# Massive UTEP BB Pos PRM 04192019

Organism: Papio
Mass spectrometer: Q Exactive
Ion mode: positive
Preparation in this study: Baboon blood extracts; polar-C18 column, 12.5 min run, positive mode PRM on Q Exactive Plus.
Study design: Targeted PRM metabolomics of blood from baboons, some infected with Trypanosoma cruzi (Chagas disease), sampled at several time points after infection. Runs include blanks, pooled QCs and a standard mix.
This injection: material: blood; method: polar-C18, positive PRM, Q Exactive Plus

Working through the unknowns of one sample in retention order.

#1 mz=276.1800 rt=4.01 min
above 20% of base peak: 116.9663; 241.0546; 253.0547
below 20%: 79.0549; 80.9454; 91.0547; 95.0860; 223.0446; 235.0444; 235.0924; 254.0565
Low-mass fragments fit 95.0860 C7H11+, 91.0547 C7H7+, 79.0549 C6H7+. No confident formula. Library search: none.

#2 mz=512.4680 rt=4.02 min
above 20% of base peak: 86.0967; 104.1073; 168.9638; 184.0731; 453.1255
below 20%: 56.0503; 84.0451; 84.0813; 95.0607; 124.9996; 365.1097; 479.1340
Low-mass fragments fit 104.1073 C5H14NO+, 86.0967 C5H12N+, 84.0813 C5H10N+. Possible markers: 104.1073 (choline). No confident formula. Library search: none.

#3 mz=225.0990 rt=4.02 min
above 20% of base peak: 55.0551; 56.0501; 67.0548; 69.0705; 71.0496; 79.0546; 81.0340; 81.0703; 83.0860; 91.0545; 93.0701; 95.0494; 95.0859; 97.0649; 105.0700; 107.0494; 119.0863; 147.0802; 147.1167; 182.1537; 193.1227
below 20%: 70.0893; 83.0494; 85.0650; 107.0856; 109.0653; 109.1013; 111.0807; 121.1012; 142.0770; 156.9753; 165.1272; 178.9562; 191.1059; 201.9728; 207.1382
Low-mass fragments fit 119.0863 C9H11+, 109.1013 C8H13+, 107.0856 C8H11+, 105.0700 C8H9+, 95.0859 C7H11+, 93.0701 C7H9+, 91.0545 C7H7+, 83.0860 C6H11+, 81.0703 C6H9+, 79.0546 C6H7+, 69.0705 C5H9+, 67.0548 C5H7+, 56.0501 C3H6N+, 55.0551 C4H7+. Possible markers: 91.0545 (benzyl or tropylium). No confident formula. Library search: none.

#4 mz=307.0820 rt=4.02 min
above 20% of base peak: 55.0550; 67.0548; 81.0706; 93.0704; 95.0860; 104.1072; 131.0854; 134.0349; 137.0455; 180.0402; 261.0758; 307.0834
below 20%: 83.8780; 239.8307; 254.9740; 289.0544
Best ion formula, uncertain: C15H15O7+. A better scan would help confirm this.

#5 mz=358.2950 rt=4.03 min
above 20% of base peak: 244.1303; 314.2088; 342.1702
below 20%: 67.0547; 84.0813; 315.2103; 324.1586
Best ion formula, uncertain: C20H40NO4+. A better scan would help confirm this. Some main peaks are unassigned, so the spectrum may be mixed.

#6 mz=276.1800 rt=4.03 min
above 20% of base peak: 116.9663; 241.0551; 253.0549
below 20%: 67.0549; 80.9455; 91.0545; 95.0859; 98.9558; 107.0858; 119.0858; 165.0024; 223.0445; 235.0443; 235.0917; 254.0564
Best ion formula, uncertain: C13H26NO5+. The call may need more than this one scan. Some main peaks are unassigned, so the spectrum may be mixed.

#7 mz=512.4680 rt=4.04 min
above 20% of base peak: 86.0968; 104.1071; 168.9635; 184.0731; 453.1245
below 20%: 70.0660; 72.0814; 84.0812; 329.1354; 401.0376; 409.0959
Low-mass fragments fit 104.1071 C5H14NO+, 86.0968 C5H12N+, 84.0812 C5H10N+, 72.0814 C4H10N+, 70.0660 C4H8N+. Possible markers: 104.1071 (choline). No confident formula. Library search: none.

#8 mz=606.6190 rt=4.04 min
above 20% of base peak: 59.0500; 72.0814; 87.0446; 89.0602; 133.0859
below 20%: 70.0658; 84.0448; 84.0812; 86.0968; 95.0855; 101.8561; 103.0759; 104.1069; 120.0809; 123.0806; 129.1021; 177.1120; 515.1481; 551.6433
Low-mass fragments fit 120.0809 C8H10N+, 104.1069 C5H14NO+, 95.0855 C7H11+, 89.0602 C4H9O2+, 87.0446 C4H7O2+, 86.0968 C5H12N+, 84.0812 C5H10N+, 84.0448 C4H6NO+, 72.0814 C4H10N+, 70.0658 C4H8N+, 59.0500 C3H7O+. Possible markers: 89.0602 (polyethylene glycol unit). No confident formula. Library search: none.

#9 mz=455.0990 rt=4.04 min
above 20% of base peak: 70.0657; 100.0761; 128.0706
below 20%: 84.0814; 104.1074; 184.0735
Low-mass fragments fit 84.0814 C5H10N+, 70.0657 C4H8N+. Possible markers: 70.0657 (proline immonium). No confident formula. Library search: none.

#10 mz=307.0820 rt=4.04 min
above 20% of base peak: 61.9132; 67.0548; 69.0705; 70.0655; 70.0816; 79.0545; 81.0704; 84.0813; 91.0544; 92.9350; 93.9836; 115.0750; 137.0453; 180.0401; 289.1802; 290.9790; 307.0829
Best ion formula, uncertain: C16H11N4O3+. A better scan would help confirm this.

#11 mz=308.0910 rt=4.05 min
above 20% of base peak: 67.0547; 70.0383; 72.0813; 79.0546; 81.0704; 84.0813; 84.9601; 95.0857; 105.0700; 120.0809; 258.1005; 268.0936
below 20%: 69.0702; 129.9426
Low-mass fragments fit 120.0809 C8H10N+, 105.0700 C8H9+, 95.0857 C7H11+, 84.0813 C5H10N+, 81.0704 C6H9+, 79.0546 C6H7+, 72.0813 C4H10N+, 69.0702 C5H9+, 67.0547 C5H7+. Possible markers: 120.0809 (phenylalanine immonium), 84.0813 (lysine or pipecolate immonium). No confident formula. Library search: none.

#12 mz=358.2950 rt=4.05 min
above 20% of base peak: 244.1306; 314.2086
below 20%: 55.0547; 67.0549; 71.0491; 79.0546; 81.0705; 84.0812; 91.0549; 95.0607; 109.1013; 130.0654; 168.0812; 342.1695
Best ion formula, uncertain: C20H40NO4+. A better scan would help confirm this. Some main peaks are unassigned, so the spectrum may be mixed.

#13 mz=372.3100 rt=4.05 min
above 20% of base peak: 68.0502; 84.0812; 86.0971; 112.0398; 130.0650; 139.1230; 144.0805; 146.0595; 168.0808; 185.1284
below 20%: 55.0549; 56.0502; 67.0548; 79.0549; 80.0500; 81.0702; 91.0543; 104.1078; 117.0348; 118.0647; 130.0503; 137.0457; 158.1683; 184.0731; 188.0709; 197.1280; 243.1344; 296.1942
Best ion formula, uncertain: C21H42NO4+. A better scan would help confirm this. (p = 0.81).
Fragment ions: m/z 144.0805 C10H10N+; m/z 130.0650 C9H8N+; m/z 130.0503 C5H8NO3+; m/z 118.0647 C8H8N+; m/z 117.0348 C8H5O+; m/z 112.0398 C5H6NO2+; m/z 104.1078 C5H14NO+; m/z 91.0543 C7H7+; m/z 86.0971 C5H12N+; m/z 84.0812 C5H10N+; m/z 81.0702 C6H9+; m/z 80.0500 C5H6N+; m/z 79.0549 C6H7+; m/z 68.0502 C4H6N+; m/z 67.0548 C5H7+; m/z 56.0502 C3H6N+; m/z 55.0549 C4H7+

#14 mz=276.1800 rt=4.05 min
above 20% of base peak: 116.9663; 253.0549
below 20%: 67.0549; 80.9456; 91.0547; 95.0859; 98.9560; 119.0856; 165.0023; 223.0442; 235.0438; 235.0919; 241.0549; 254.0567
Low-mass fragments fit 95.0859 C7H11+, 91.0547 C7H7+. No confident formula. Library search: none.

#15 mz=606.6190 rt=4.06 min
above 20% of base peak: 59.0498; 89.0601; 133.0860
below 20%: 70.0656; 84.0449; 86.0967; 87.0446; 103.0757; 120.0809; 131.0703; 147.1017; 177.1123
Low-mass fragments fit 120.0809 C8H10N+, 89.0601 C4H9O2+, 87.0446 C4H7O2+, 59.0498 C3H7O+. Possible markers: 89.0601 (polyethylene glycol unit). No confident formula. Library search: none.

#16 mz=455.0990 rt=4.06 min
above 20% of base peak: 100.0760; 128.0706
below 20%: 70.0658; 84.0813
Low-mass fragments fit 84.0813 C5H10N+, 70.0658 C4H8N+. No confident formula. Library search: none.
